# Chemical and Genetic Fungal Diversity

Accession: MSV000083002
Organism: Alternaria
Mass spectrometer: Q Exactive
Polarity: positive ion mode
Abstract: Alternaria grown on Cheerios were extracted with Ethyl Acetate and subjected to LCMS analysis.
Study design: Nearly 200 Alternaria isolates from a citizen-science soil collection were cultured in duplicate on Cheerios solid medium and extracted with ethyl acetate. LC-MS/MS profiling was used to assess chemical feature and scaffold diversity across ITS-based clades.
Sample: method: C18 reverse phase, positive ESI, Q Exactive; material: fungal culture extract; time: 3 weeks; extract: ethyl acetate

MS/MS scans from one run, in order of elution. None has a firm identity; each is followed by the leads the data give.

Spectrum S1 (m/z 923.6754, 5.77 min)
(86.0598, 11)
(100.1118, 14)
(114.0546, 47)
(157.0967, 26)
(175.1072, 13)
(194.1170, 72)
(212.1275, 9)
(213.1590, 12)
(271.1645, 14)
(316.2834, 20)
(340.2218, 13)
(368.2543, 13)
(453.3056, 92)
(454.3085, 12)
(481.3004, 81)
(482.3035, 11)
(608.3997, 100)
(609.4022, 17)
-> By mass alone: 157.0967 C7H13N2O2+, 114.0546 C5H8NO2+, 100.1118 C6H14N+, 86.0598 C4H8NO+.

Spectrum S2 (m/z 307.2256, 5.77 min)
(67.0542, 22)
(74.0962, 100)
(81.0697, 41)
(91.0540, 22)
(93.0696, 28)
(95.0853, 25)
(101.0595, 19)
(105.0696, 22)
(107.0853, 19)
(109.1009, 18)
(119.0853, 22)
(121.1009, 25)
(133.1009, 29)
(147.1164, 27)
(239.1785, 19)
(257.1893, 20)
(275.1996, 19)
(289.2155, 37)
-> Ion formula C19H31O3+; adduct and structure open.
Peak formulas, by exact mass: 67.0542 C5H7+; 81.0697 C6H9+; 91.0540 C7H7+; 93.0696 C7H9+; 95.0853 C7H11+; 101.0595 C5H9O2+; 105.0696 C8H9+; 107.0853 C8H11+; 109.1009 C8H13+; 119.0853 C9H11+; 121.1009 C9H13+; 133.1009 C10H13+; 147.1164 C11H15+; 239.1785 C18H23+; 257.1893 C18H25O+; 275.1996 C18H27O2+; 289.2155 C19H29O2+

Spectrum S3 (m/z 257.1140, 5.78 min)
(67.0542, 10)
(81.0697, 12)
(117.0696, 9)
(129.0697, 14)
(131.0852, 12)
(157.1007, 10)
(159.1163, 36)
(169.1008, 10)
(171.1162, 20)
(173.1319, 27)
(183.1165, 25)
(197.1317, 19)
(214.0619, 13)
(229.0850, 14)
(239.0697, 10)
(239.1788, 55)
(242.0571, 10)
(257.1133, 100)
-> Likely formula C14H18O3 ([M+Na]+, ion C14H18NaO3+).
Peak formulas, by exact mass: 67.0542 C5H7+; 81.0697 C6H9+; 117.0696 C9H9+; 129.0697 C10H9+; 131.0852 C10H11+; 157.1007 C12H13+; 159.1163 C12H15+; 169.1008 C13H13+; 171.1162 C13H15+; 173.1319 C13H17+; 183.1165 C14H15+; 257.1133 C14H18NaO3+ (precursor)
Ranked candidates for C14H18O3 [M+Na]+: 0.28 Stiripentol, CC(C)(C)C(O)C=Cc1ccc2c(c1)OCO2; 0.72 other

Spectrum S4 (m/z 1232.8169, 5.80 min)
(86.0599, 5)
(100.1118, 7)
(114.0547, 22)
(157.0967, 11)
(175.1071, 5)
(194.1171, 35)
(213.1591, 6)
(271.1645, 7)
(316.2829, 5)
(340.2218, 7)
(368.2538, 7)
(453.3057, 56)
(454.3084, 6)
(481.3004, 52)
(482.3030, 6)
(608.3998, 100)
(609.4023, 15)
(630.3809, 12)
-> Likely formula C31H53N5O7 ([2M+NH4]+, ion C62H110N11O14+). This ion alone may not settle the call.
Peak formulas, by exact mass: 86.0599 C4H8NO+; 100.1118 C6H14N+; 114.0547 C5H8NO2+; 157.0967 C7H13N2O2+; 175.1071 C7H15N2O3+; 194.1171 C11H16NO2+; 213.1591 C11H21N2O2+; 271.1645 C13H23N2O4+; 316.2829 C18H38NO3+; 340.2218 C17H30N3O4+

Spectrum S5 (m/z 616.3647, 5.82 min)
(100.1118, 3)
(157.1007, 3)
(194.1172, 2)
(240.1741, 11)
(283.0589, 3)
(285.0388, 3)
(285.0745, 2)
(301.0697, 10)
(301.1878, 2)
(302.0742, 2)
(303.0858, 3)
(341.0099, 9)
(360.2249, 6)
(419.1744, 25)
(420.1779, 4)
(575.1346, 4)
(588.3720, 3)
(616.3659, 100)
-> Tentative composition C30H51N5NaO7+. A better scan would help confirm this.
Peak formulas, by exact mass: 100.1118 C6H14N+; 157.1007 C12H13+; 194.1172 C11H16NO2+; 240.1741 C17H22N+; 285.0388 C15H9O6+; 301.1878 C16H26N2NaO2+; 303.0858 C16H15O6+; 360.2249 C18H31N3NaO3+; 588.3720 C29H51N5NaO6+; 616.3659 C30H51N5NaO7+ (precursor)

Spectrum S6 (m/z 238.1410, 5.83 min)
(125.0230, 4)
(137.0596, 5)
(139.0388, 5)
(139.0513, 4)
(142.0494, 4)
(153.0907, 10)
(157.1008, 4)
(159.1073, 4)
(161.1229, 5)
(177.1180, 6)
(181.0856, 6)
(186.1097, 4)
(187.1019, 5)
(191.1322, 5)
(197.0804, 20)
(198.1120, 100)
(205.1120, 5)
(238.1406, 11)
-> Not annotated.

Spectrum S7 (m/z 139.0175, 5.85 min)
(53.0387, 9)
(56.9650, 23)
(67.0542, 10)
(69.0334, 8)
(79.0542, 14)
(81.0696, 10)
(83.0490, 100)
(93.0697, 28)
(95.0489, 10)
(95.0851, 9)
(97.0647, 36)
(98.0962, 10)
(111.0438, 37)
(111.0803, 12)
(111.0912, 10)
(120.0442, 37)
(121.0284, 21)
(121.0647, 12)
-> Likely calcium adduct ion: CaC4H7N2O+. A better scan would help confirm this.

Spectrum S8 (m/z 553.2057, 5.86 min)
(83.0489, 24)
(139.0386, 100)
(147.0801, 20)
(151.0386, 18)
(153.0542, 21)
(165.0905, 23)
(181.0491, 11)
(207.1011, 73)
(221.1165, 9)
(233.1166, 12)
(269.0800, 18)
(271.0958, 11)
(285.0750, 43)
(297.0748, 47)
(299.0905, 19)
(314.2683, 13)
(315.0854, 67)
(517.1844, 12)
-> Tentative composition C30H33O10+.
Peak formulas, by exact mass: 83.0489 C5H7O+; 139.0386 C7H7O3+; 147.0801 C10H11O+; 151.0386 C8H7O3+; 153.0542 C8H9O3+; 165.0905 C10H13O2+; 181.0491 C9H9O4+; 207.1011 C12H15O3+; 221.1165 C13H17O3+; 233.1166 C14H17O3+; 269.0800 C16H13O4+; 271.0958 C16H15O4+; 285.0750 C16H13O5+; 297.0748 C17H13O5+; 299.0905 C17H15O5+; 315.0854 C17H15O6+; 517.1844 C30H29O8+
